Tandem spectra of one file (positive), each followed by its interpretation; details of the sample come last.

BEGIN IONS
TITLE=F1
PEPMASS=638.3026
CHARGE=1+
155.0705 999 C8H11O3+
87.0443 229 C4H7O2+
259.1173 192 C12H19O6+
173.0812 186 C8H13O4+
241.1071 134 C12H17O5+
345.1540 110 C16H25O8+
191.0917 84 C8H15O5+
277.1284 45 C12H21O7+
363.1648 40
105.0549 35
431.1904 30
447.3484 26
242.9791 23
327.1437 14
449.2000 13
133.1016 13
119.0857 13
93.0702 12
109.0647 11
111.0441 11
99.0441 11
147.0801 10
END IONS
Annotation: Likely CC(O)CC(=O)OC(C)CC(=O)OC(C)CC(=O)OC(C)CC(=O)OC(C)CC(=O)OC(C)CC(=O)OC(C)CC(=O)O (C28H44O15, [M+NH4]+). Class: Carboxylic acids and derivatives. RT = 530 s.
Possible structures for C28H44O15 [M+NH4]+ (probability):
  CC(O)CC(=O)OC(C)CC(=O)OC(C)CC(=O)OC(C)CC(=O)OC(C)CC(=O)OC(C)CC(=O)OC(C)CC(=O)O (0.75)
  not listed (0.25)

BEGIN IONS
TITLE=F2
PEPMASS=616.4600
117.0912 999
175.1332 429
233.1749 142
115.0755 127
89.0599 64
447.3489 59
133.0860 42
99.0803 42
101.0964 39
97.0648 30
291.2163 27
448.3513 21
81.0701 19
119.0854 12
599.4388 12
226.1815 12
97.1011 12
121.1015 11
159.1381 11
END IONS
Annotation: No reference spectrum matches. Ranked ion formulas (unconfirmed): C34H66NO6S+ 0.19. Low-mass fragments fit 117.0912 C6H13O2+, 115.0755 C6H11O2+, 89.0599 C4H9O2+. RT = 545 s

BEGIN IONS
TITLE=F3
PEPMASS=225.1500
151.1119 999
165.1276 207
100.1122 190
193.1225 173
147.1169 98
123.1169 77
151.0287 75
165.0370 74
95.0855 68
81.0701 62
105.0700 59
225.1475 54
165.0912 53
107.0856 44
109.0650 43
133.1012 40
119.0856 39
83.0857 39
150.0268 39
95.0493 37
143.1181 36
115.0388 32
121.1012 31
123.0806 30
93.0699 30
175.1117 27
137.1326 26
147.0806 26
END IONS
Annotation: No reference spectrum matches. No confident formula. Low-mass fragments fit 165.1276 C11H17O+, 165.0912 C10H13O2+, 151.1119 C10H15O+, 147.1169 C11H15+, 123.1169 C9H15+, 105.0700 C8H9+, 95.0855 C7H11+, 81.0701 C6H9+. RT = 539 s

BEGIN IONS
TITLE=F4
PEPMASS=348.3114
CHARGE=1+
120.1020 999 C5H14NO2+
102.0915 416 C5H12NO+
331.2001 323
307.0572 191
88.0759 191 C4H10NO+
269.0394 131
225.0477 130
75.0436 108 C3H7O2+
304.2924 100
264.1555 93
132.1021 90 C6H14NO2+
111.1169 89 C8H15+
325.0690 85
251.0280 83
127.0755 82 C7H11O2+
109.1013 74 C8H13+
313.1878 67
159.0807 59
331.1585 51
85.1014 49 C6H13+
243.0591 48
85.0649 47 C5H9O+
269.1962 38
185.0964 38
333.1364 37
203.0705 36
91.0543 36
113.0598 35
END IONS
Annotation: Tentative composition C19H42NO4+. RT = 536 s

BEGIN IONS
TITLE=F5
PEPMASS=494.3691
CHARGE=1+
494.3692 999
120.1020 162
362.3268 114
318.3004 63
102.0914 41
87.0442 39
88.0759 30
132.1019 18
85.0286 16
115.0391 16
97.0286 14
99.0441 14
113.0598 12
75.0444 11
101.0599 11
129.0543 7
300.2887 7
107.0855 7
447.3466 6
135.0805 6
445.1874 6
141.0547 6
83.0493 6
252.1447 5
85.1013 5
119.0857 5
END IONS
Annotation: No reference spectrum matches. Ranked ion formulas (unconfirmed): C25H52NO8+ 0.81. Assuming C25H52NO8+: assigned ions: 362.3268 C20H44NO4+, 318.3004 C18H40NO3+, 129.0543 C6H9O3+, 115.0391 C5H7O3+, 113.0598 C6H9O2+, 107.0855 C8H11+, 101.0599 C5H9O2+, 99.0441 C5H7O2+, 97.0286 C5H5O2+, 87.0442 C4H7O2+, 85.0286 C4H5O2+, 75.0444 C3H7O2+. Mass differences fit C5H8O4 to 362.3268. RT = 537 s

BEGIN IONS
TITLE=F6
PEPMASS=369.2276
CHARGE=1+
207.1019 999 C12H15O3+
177.1276 789 C12H17O+ (*Cc1cc(C)c(O)c(C(C)(C)C)c1)
121.0649 645 C8H9O+
87.0442 578 C4H7O2+
163.0755 173 C10H11O2+
263.1643 147 C16H23O3+ (*CCOC(=O)CCc1cc(C)c(O)c(C(C)(C)C)c1)
219.1385 44 C14H19O2+ (*C(=O)CCc1cc(C)c(O)c(C(C)(C)C)c1)
133.0861 43 C6H13O3+ (*CCOCCOCCO)
89.0598 36
161.0963 27
119.0856 19
105.0702 16
107.0856 15
259.1340 14
313.1636 14
189.0911 13
199.1113 13
217.1221 13
157.1012 12
121.1012 12
133.1011 12
171.1172 12
109.1013 11
93.0700 11
277.1430 11
91.0544 11
147.0807 11
245.1168 11
END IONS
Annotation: Likely Cc1cc(CCC(=O)OCCOCCOCCO)cc(C(C)(C)C)c1O (C20H32O6, [M+H]+). Class: Benzene and substituted derivatives. RT = 529 s.
Possible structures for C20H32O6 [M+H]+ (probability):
  Cc1cc(CCC(=O)OCCOCCOCCO)cc(C(C)(C)C)c1O (0.72)
  not listed (0.28)

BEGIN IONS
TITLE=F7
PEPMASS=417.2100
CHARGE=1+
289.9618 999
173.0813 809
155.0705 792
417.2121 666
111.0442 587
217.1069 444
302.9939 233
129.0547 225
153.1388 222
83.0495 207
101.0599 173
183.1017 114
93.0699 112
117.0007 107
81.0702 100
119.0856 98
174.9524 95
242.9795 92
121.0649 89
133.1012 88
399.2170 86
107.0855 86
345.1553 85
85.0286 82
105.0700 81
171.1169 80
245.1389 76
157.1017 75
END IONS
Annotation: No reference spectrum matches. No confident formula. Low-mass fragments fit 173.0813 C8H13O4+, 171.1169 C13H15+, 157.1017 C12H13+, 155.0705 C8H11O3+, 153.1388 C9H17N2+, 133.1012 C10H13+, 129.0547 C6H9O3+, 121.0649 C8H9O+, 119.0856 C9H11+, 111.0442 C6H7O2+, 107.0855 C8H11+, 105.0700 C8H9+, 101.0599 C5H9O2+, 93.0699 C7H9+, 85.0286 C4H5O2+, 83.0495 C5H7O+, 81.0702 C6H9+. RT = 530 s

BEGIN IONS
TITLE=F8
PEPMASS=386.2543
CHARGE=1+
207.1017 999 C12H15O3+
177.1275 546 C12H17O+ (*Cc1cc(C)c(O)c(C(C)(C)C)c1)
87.0442 398 C4H7O2+
121.0648 365 C8H9O+
263.1641 193
313.1642 144 C16H25O6+ (*c1cc(CCC(=O)OCCOCCOCCO)cc(C)c1O)
163.0755 125 C10H11O2+
133.0860 38
219.1381 27
89.0598 27
END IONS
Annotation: Likely Cc1cc(CCC(=O)OCCOCCOCCO)cc(C(C)(C)C)c1O (C20H32O6, [M+NH4]+). Class: Benzene and substituted derivatives. RT = 528 s.
Possible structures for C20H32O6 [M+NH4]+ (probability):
  Cc1cc(CCC(=O)OCCOCCOCCO)cc(C(C)(C)C)c1O (0.80)
  not listed (0.20)

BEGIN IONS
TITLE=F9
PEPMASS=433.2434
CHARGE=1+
215.1281 999 C11H19O4+
111.0442 920 C6H7O2+
161.0810 851 C7H13O4+
129.0547 657 C6H9O3+
143.0704 613 C7H11O3+
201.1122 390 C10H17O4+
115.0755 302 C6H11O2+
101.0598 272 C5H9O2+
147.0653 254 C6H11O4+
183.1018 224 C10H15O3+
83.0493 125 C5H7O+
97.0649 66 C6H9O+
233.1378 23
361.1853 12
119.0854 11
329.1596 11
153.0910 11
81.0701 10
325.1643 10
255.1584 10
END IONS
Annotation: Likely formula C21H36O9 ([M+H]+, ion C21H37O9+). RT = 526 s

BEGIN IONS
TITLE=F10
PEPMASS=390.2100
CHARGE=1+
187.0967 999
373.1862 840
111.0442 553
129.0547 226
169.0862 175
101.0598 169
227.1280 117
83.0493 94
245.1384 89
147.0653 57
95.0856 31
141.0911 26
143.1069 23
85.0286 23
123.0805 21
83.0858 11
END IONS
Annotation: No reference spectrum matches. No confident formula. Low-mass fragments fit 169.0862 C9H13O3+, 147.0653 C6H11O4+, 129.0547 C6H9O3+, 111.0442 C6H7O2+, 101.0598 C5H9O2+, 83.0493 C5H7O+. RT = 539 s

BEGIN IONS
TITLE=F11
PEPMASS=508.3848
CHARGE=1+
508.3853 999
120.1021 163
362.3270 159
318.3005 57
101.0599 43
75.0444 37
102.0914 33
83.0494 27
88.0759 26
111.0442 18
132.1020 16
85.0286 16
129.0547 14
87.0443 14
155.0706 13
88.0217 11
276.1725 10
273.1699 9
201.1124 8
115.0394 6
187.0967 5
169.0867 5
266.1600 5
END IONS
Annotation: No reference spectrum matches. Ranked ion formulas (unconfirmed): C26H54NO8+ 0.79. Assuming C26H54NO8+: assigned ions: 362.3270 C20H44NO4+, 318.3005 C18H40NO3+, 273.1699 C14H25O5+, 201.1124 C10H17O4+, 155.0706 C8H11O3+, 129.0547 C6H9O3+, 111.0442 C6H7O2+, 101.0599 C5H9O2+, 87.0443 C4H7O2+, 85.0286 C4H5O2+, 83.0494 C5H7O+, 75.0444 C3H7O2+. Mass differences fit C6H10O4 to 362.3270. RT = 541 s

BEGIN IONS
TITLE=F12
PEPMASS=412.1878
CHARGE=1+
217.1227 999 C14H17O2+
202.9122 780
101.0599 622 C5H9O2+
167.0261 554 C9H8ClO+
227.0840 402 C12H16ClO2+
363.1808 401
345.1703 338 C17H28ClNO4+•
129.0912 326 C7H13O2+
317.1753 288 C19H25O4+
299.1638 280 C19H23O3+
377.1963 246
285.1485 228 C18H21O3+
74.9999 226 C3H4Cl+
79.0545 213 C6H7+
303.1598 206 C18H23O4+
143.0258 196 C7H8ClO+
185.0366 192 C9H10ClO2+
257.1537 189 C17H21O2+
335.1856 188 C19H27O5+
161.0598 183 C10H9O2+
331.1532 173
363.1427 171
395.2094 170
243.1378 158 C16H19O2+
133.1008 157 C10H13+
107.0857 150 C8H11+
115.0312 148 C6H8Cl+
81.0702 146 C6H9+
END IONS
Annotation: Tentative composition C21H31ClNO5+. RT = 544 s

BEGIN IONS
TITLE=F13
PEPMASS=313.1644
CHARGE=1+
121.0649 999 C8H9O+
87.0442 550 C4H7O2+
207.1019 495 C12H15O3+
89.0598 29
163.0755 20
133.0861 19
115.0755 13
END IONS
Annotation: Likely formula C16H24O6 ([M+H]+, ion C16H25O6+). RT = 528 s.
Possible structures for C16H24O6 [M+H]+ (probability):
  COc1ccc(CCC(=O)OCCOCCOCCO)cc1 (in silico) (0.16)
  not listed (0.84)

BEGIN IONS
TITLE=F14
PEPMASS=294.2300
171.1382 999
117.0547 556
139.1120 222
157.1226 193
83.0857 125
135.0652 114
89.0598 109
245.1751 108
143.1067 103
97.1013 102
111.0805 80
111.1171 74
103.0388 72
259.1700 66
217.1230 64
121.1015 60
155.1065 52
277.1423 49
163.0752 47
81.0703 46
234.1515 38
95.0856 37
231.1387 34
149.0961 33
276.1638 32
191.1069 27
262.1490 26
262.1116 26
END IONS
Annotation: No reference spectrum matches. No confident formula. Low-mass fragments fit 89.0598 C4H9O2+, 83.0857 C6H11+. RT = 521 s

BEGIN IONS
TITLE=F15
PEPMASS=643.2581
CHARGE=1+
643.2561 999 precursor
281.0998 352 C12H18NaO6+
367.1378 227 C16H24NaO8+
195.0632 213 C8H12NaO4+
453.1739 127 C20H30NaO10+
385.1474 126 C16H26NaO9+
299.1094 88 C12H20NaO7+
471.1848 75 C20H32NaO11+
213.0736 61 C8H14NaO5+
557.2206 58 C24H38NaO13+
539.2075 47
95.0859 16 C7H11+
119.0856 15 C9H11+
107.0853 14 C8H11+
121.0651 14
131.0860 13
195.1033 13
313.0862 13
81.0699 13
500.4853 13
159.0803 13
215.1299 12
157.0997 12
266.1637 12
175.1104 11
518.4891 11
159.1179 11
447.3460 10
END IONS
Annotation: Likely CC(O)CC(=O)OC(C)CC(=O)OC(C)CC(=O)OC(C)CC(=O)OC(C)CC(=O)OC(C)CC(=O)OC(C)CC(=O)O (C28H44O15, [M+Na]+). Class: Carboxylic acids and derivatives. RT = 530 s.
Possible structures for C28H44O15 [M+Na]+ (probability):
  CC(O)CC(=O)OC(C)CC(=O)OC(C)CC(=O)OC(C)CC(=O)OC(C)CC(=O)OC(C)CC(=O)OC(C)CC(=O)O (0.78)
  not listed (0.22)

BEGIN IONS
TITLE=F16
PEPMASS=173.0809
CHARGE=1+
99.0442 999 C5H7O2+
173.0813 364 precursor
150.0144 53
101.0598 37
122.0195 34
131.0858 29
141.0547 23
145.1014 18
95.0856 16
132.0038 12
117.0701 11
END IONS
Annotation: Tentative composition C8H13O4+. RT = 524 s

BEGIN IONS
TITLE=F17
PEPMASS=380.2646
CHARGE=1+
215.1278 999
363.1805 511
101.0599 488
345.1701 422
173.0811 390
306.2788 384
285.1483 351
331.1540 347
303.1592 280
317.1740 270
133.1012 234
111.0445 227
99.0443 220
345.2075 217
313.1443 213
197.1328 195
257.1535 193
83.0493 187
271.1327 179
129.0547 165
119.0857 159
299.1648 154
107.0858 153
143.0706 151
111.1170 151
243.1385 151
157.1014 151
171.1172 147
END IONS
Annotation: Ion formula C18H38NO7+; adduct and structure open. This scan alone may not settle the call. Some main peaks are unassigned, so the spectrum may be mixed. RT = 524 s

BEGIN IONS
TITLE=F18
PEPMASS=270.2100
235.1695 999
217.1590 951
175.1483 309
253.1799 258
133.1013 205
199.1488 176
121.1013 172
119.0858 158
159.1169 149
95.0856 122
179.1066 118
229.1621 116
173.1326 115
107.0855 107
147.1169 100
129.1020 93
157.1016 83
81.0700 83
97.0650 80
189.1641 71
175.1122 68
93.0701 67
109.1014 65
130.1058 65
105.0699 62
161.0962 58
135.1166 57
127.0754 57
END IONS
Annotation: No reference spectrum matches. No confident formula. RT = 522 s

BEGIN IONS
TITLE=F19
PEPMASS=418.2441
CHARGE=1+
337.2010 999 C19H29O5+
117.0549 827 C5H9O3+
273.1486 387 C17H21O3+
95.0857 273 C7H11+
81.0702 241 C6H9+
373.1866 221 C18H29O8+
109.0648 191 C7H9O+
111.0443 178 C6H7O2+
383.1041 176
157.1017 171 C12H13+
231.1381 170
149.0965 163 C10H13O+
153.0916 160 C9H13O2+
401.1960 149
109.1013 142 C8H13+
93.0701 140 C7H9+
131.0858 140 C10H11+
187.0971 137 C9H15O4+
171.1171 134 C13H15+
107.0859 133 C8H11+
133.1012 132 C10H13+
259.1334 128
337.1265 126
119.0857 126 C9H11+
245.1542 122
319.1541 121 C18H23O5+
161.0814 119 C7H13O4+
141.0915 118 C8H13O2+
END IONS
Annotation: Likely formula C20H32O8 ([M+NH4]+, ion C20H36NO8+). This scan alone may not settle the call. RT = 542 s

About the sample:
Source given for the study: environmental samples
Acquired on: Q Exactive
Sample: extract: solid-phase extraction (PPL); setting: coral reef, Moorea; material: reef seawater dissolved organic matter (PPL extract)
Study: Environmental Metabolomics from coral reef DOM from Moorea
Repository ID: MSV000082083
